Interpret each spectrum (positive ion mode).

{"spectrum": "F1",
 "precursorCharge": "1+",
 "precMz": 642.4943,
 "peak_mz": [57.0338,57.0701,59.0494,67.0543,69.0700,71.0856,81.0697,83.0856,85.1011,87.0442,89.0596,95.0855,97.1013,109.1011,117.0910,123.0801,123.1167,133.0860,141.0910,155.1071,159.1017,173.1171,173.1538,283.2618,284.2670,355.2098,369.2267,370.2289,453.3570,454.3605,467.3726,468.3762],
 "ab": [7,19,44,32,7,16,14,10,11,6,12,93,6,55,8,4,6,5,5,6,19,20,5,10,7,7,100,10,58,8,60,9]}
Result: C36H68NO8+; most likely C36H64O8 as [M+NH4]+. No structure assigned. Likely class: Glycerolipids. Retention time: 9.7 min.
Peak formulas, by exact mass: 467.3726 = C28H51O5+; 453.3570 = C27H49O5+; 369.2267 = C20H33O6+; 173.1538 = C10H21O2+; 173.1171 = C9H17O3+; 159.1017 = C8H15O3+; 155.1071 = C9H15O2+; 141.0910 = C8H13O2+; 123.1167 = C9H15+; 123.0801 = C8H11O+; 117.0910 = C6H13O2+; 109.1011 = C8H13+; 97.1013 = C7H13+; 95.0855 = C7H11+; 87.0442 = C4H7O2+; 85.1011 = C6H13+; 83.0856 = C6H11+; 81.0697 = C6H9+; 71.0856 = C5H11+; 69.0700 = C5H9+; 67.0543 = C5H7+; 59.0494 = C3H7O+; 57.0701 = C4H9+; 57.0338 = C3H5O+

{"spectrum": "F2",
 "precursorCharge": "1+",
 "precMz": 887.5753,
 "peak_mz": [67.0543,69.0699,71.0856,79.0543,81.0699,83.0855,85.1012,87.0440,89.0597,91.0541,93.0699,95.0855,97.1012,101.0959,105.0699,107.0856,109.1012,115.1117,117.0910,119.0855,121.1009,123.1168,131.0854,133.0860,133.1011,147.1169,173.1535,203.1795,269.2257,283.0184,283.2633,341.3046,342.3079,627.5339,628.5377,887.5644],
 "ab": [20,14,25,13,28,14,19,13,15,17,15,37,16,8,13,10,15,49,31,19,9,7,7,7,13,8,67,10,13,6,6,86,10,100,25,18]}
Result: Fragments with one fitting formula: 173.1535 C10H21O2+, 147.1169 C11H15+, 133.1011 C10H13+, 133.0860 C6H13O3+, 131.0854 C10H11+, 123.1168 C9H15+, 121.1009 C9H13+, 119.0855 C9H11+, 117.0910 C6H13O2+, 115.1117 C7H15O+, 109.1012 C8H13+, 107.0856 C8H11+, 105.0699 C8H9+, 101.0959 C6H13O+, 97.1012 C7H13+, 95.0855 C7H11+, 93.0699 C7H9+, 91.0541 C7H7+, 89.0597 C4H9O2+, 87.0440 C4H7O2+, 85.1012 C6H13+, 83.0855 C6H11+, 81.0699 C6H9+, 79.0543 C6H7+, 71.0856 C5H11+, 69.0699 C5H9+, 67.0543 C5H7+. Commonly read as 91.0541 (benzyl or tropylium), though other structures fit. No confident formula. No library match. Retention time: 8.6 min.

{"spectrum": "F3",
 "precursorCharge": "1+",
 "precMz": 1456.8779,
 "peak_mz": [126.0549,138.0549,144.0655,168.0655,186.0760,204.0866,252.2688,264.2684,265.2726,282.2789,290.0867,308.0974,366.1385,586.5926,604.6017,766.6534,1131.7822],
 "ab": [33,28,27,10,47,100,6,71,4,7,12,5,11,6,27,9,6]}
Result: Fragments with one fitting formula: 168.0655 C8H10NO3+, 144.0655 C6H10NO3+, 138.0549 C7H8NO2+, 126.0549 C6H8NO2+. No confident formula. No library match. Retention time: 12.2 min.

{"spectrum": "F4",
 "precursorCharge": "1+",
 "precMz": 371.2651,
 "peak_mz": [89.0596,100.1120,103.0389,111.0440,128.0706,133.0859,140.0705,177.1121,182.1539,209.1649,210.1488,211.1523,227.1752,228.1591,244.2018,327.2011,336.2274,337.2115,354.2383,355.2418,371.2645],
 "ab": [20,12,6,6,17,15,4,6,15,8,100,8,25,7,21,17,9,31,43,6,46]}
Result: [M+H]+ of C18H34N4O4, probably N'-[6-[(6-amino-6-oxohexanoyl)amino]hexyl]hexanediamide, NC(=O)CCCCC(=O)NCCCCCCNC(=O)CCCCC(N)=O. Retention time: 2.5 min.
Peak formulas, by exact mass: 371.2645 = precursor; 354.2383 = C18H32N3O4+; 336.2274 = C18H30N3O3+; 244.2018 = C12H26N3O2+ (*NCCCCCCNC(=O)CCCCC(N)=O); 228.1591 = C12H22NO3+; 227.1752 = C12H23N2O2+ (*CCCCCCNC(=O)CCCCC(N)=O); 210.1488 = C12H20NO2+; 209.1649 = C12H21N2O+; 182.1539 = C11H20NO+; 140.0705 = C7H10NO2+; 128.0706 = C6H10NO2+ (*C(=O)CCCCC(N)=O); 111.0440 = C6H7O2+; 103.0389 = C4H7O3+; 100.1120 = C6H14N+
Chance of each structure for C18H34N4O4 [M+H]+: N'-[6-[(6-amino-6-oxohexanoyl)amino]hexyl]hexanediamide, NC(=O)CCCCC(=O)NCCCCCCNC(=O)CCCCC(N)=O (0.74); something else (0.26)

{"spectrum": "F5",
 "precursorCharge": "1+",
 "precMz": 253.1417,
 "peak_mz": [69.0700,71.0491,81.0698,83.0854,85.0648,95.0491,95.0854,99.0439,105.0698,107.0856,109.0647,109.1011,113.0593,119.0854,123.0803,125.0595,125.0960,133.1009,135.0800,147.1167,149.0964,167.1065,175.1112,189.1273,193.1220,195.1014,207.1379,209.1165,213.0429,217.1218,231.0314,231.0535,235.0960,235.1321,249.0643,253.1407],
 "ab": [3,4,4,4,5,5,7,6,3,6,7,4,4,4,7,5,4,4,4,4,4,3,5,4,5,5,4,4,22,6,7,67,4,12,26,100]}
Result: Mass differences fit H2O to 235.1321. Fragments with one fitting formula: 147.1167 C11H15+, 135.0800 C9H11O+, 133.1009 C10H13+, 125.0960 C8H13O+, 125.0595 C7H9O2+, 123.0803 C8H11O+, 119.0854 C9H11+, 113.0593 C6H9O2+, 109.1011 C8H13+, 109.0647 C7H9O+, 107.0856 C8H11+, 105.0698 C8H9+, 99.0439 C5H7O2+, 95.0854 C7H11+, 95.0491 C6H7O+, 85.0648 C5H9O+, 83.0854 C6H11+, 81.0698 C6H9+, 71.0491 C4H7O+, 69.0700 C5H9+. No confident formula. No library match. Retention time: 2.9 min.

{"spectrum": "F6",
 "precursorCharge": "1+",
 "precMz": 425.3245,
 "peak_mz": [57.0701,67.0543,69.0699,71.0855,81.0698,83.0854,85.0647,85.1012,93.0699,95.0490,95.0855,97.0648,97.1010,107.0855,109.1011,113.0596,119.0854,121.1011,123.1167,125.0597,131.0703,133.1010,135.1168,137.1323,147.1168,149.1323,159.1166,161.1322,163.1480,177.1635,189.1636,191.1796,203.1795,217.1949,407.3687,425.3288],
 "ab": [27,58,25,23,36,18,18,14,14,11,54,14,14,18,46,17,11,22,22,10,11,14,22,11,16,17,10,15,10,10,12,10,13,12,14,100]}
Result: Fragments with one fitting formula: 163.1480 C12H19+, 161.1322 C12H17+, 159.1166 C12H15+, 149.1323 C11H17+, 147.1168 C11H15+, 137.1323 C10H17+, 135.1168 C10H15+, 133.1010 C10H13+, 131.0703 C6H11O3+, 125.0597 C7H9O2+, 123.1167 C9H15+, 121.1011 C9H13+, 119.0854 C9H11+, 113.0596 C6H9O2+, 109.1011 C8H13+, 107.0855 C8H11+, 97.1010 C7H13+, 97.0648 C6H9O+, 95.0855 C7H11+, 95.0490 C6H7O+, 93.0699 C7H9+, 85.1012 C6H13+, 85.0647 C5H9O+, 83.0854 C6H11+, 81.0698 C6H9+, 71.0855 C5H11+, 69.0699 C5H9+, 67.0543 C5H7+, 57.0701 C4H9+. Tentative formulas, best first: C25H45O5+, score 0.45. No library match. Retention time: 8.6 min.

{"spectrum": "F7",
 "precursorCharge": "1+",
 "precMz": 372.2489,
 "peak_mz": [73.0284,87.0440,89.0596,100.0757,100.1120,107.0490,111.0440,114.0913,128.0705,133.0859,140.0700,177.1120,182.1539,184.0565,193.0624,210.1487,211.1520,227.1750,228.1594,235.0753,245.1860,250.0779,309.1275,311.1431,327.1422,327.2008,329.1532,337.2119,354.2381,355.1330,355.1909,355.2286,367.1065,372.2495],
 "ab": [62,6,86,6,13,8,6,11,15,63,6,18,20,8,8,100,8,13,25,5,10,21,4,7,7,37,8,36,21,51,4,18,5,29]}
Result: C18H34N3O5+; most likely C18H33N3O5 as [M+H]+. No structure assigned. Retention time: 2.9 min.
Peak formulas, by exact mass: 372.2495 = precursor; 354.2381 = C18H32N3O4+; 337.2119 = C18H29N2O4+; 245.1860 = C12H25N2O3+; 228.1594 = C12H22NO3+; 227.1750 = C12H23N2O2+; 210.1487 = C12H20NO2+; 182.1539 = C11H20NO+; 140.0700 = C7H10NO2+; 128.0705 = C6H10NO2+; 114.0913 = C6H12NO+; 111.0440 = C6H7O2+; 107.0490 = C7H7O+; 100.1120 = C6H14N+; 100.0757 = C5H10NO+; 87.0440 = C4H7O2+; 73.0284 = C3H5O2+
Chance of each structure for C18H33N3O5 [M+H]+: NC(=O)CCCCC(=O)NCCCCCCNC(=O)CCCCC(=O)O (in silico) (0.12); something else (0.88)

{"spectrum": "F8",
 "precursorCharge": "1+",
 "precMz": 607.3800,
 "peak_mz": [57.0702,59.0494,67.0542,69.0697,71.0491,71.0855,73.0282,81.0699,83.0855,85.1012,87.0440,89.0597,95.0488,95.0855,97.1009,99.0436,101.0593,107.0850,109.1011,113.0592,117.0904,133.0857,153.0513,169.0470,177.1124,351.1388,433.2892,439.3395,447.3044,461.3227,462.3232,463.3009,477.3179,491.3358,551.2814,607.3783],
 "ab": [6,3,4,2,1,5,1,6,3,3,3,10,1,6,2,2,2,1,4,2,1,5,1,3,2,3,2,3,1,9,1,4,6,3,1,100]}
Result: Mass differences fit C6H10O4 to 461.3227. Fragments with one fitting formula: 133.0857 C6H13O3+, 113.0592 C6H9O2+, 109.1011 C8H13+, 107.0850 C8H11+, 101.0593 C5H9O2+, 99.0436 C5H7O2+, 97.1009 C7H13+, 95.0855 C7H11+, 95.0488 C6H7O+, 89.0597 C4H9O2+, 87.0440 C4H7O2+, 85.1012 C6H13+, 83.0855 C6H11+, 81.0699 C6H9+, 73.0282 C3H5O2+, 71.0855 C5H11+, 71.0491 C4H7O+, 69.0697 C5H9+, 67.0542 C5H7+, 59.0494 C3H7O+, 57.0702 C4H9+. Commonly read as 133.0857 (polyethylene glycol unit), 89.0597 (polyethylene glycol unit), though other structures fit. No confident formula. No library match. Retention time: 8.8 min.

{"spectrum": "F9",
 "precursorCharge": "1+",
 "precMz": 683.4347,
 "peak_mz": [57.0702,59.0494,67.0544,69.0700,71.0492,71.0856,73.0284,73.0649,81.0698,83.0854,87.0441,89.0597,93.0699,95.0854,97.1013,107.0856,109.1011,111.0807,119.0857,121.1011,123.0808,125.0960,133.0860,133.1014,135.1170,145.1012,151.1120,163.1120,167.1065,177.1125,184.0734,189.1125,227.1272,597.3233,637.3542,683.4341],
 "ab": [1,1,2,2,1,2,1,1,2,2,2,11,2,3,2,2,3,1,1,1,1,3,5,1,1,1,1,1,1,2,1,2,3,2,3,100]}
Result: Tentatively CCCCCCCCCc1ccc(OCCOCCOCCOCCOCCOCCOCCOCCOCCOCCO)cc1 or a related isomer (C35H64O11, [M+Na]+). Another ion of the same compound would help confirm this. Retention time: 7.1 min.
Peak formulas, by exact mass: 683.4341 = precursor; 597.3233 = C29H50NaO11+; 227.1272 = C12H19O4+; 189.1125 = C9H17O4+; 184.0734 = C9H12O4+•; 177.1125 = C8H17O4+; 167.1065 = C10H15O2+; 163.1120 = C11H15O+; 151.1120 = C10H15O+; 145.1012 = C11H13+; 135.1170 = C10H15+; 133.1014 = C10H13+; 133.0860 = C6H13O3+; 125.0960 = C8H13O+; 123.0808 = C8H11O+; 121.1011 = C9H13+; 119.0857 = C9H11+; 111.0807 = C7H11O+; 109.1011 = C8H13+; 107.0856 = C8H11+; 97.1013 = C7H13+; 95.0854 = C7H11+; 93.0699 = C7H9+; 89.0597 = C4H9O2+; 87.0441 = C4H7O2+; 83.0854 = C6H11+; 81.0698 = C6H9+; 73.0649 = C4H9O+; 73.0284 = C3H5O2+; 71.0856 = C5H11+; 71.0492 = C4H7O+; 69.0700 = C5H9+; 67.0544 = C5H7+; 59.0494 = C3H7O+; 57.0702 = C4H9+

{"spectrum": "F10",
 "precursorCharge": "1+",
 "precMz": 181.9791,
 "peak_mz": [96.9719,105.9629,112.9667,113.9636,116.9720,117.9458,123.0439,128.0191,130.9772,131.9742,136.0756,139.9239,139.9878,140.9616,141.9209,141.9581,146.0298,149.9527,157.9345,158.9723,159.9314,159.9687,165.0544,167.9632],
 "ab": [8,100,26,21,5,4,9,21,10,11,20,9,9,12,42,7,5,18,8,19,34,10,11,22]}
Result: Likely inorganic or metal-containing ion. Retention time: 0.3 min.

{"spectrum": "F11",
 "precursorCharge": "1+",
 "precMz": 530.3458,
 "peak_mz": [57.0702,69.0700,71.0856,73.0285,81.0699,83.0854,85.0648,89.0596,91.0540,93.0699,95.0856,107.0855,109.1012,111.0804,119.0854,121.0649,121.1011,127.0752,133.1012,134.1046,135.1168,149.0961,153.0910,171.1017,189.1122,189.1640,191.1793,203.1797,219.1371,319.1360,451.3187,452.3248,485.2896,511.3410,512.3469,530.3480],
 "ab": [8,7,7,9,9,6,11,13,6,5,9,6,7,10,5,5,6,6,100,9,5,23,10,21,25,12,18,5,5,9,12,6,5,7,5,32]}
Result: C31H48NO6+; most likely C31H44O6 as [M+NH4]+. No structure assigned. This scan alone may not settle the call. Retention time: 7.6 min.
Peak formulas, by exact mass: 530.3480 = precursor; 485.2896 = C29H41O6+; 219.1371 = C14H19O2+; 203.1797 = C15H23+; 191.1793 = C14H23+; 189.1640 = C14H21+; 189.1122 = C9H17O4+; 171.1017 = C9H15O3+; 153.0910 = C9H13O2+; 149.0961 = C10H13O+; 135.1168 = C10H15+; 133.1012 = C10H13+; 127.0752 = C7H11O2+; 121.1011 = C9H13+; 121.0649 = C8H9O+; 119.0854 = C9H11+; 111.0804 = C7H11O+; 109.1012 = C8H13+; 107.0855 = C8H11+; 95.0856 = C7H11+; 93.0699 = C7H9+; 91.0540 = C7H7+; 85.0648 = C5H9O+; 83.0854 = C6H11+; 81.0699 = C6H9+; 73.0285 = C3H5O2+; 71.0856 = C5H11+; 69.0700 = C5H9+; 57.0702 = C4H9+

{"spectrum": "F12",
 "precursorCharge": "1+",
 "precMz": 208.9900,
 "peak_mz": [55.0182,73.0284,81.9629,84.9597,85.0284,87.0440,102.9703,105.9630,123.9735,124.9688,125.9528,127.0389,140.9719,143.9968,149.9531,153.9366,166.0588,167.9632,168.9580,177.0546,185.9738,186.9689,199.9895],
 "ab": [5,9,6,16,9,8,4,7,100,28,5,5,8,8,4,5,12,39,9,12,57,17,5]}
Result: Likely inorganic or metal-containing ion. Retention time: 0.3 min.

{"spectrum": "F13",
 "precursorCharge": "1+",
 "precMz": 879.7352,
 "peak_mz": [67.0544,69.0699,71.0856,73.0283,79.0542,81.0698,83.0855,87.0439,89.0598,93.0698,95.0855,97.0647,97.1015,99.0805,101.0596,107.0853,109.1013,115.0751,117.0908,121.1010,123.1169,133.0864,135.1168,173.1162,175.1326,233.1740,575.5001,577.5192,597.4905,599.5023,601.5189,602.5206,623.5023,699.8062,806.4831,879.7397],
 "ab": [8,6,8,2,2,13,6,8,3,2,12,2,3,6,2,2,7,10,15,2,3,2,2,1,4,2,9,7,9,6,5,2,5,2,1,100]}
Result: Fragments with one fitting formula: 135.1168 C10H15+, 133.0864 C6H13O3+, 123.1169 C9H15+, 121.1010 C9H13+, 117.0908 C6H13O2+, 115.0751 C6H11O2+, 109.1013 C8H13+, 107.0853 C8H11+, 101.0596 C5H9O2+, 99.0805 C6H11O+, 97.1015 C7H13+, 97.0647 C6H9O+, 95.0855 C7H11+, 93.0698 C7H9+, 89.0598 C4H9O2+, 87.0439 C4H7O2+, 83.0855 C6H11+, 81.0698 C6H9+, 79.0542 C6H7+, 73.0283 C3H5O2+, 71.0856 C5H11+, 69.0699 C5H9+, 67.0544 C5H7+. Commonly read as 89.0598 (polyethylene glycol unit), though other structures fit. No confident formula. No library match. Retention time: 10.3 min.

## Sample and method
Source given for the study: built environment
Mass spectrometer: Q Exactive
Method: C18 positive ESI Q Exactive Plus
Surface location: door_handle_office
Material: metal surface swab
Extract: 50% ethanol
Setting: research building
Study: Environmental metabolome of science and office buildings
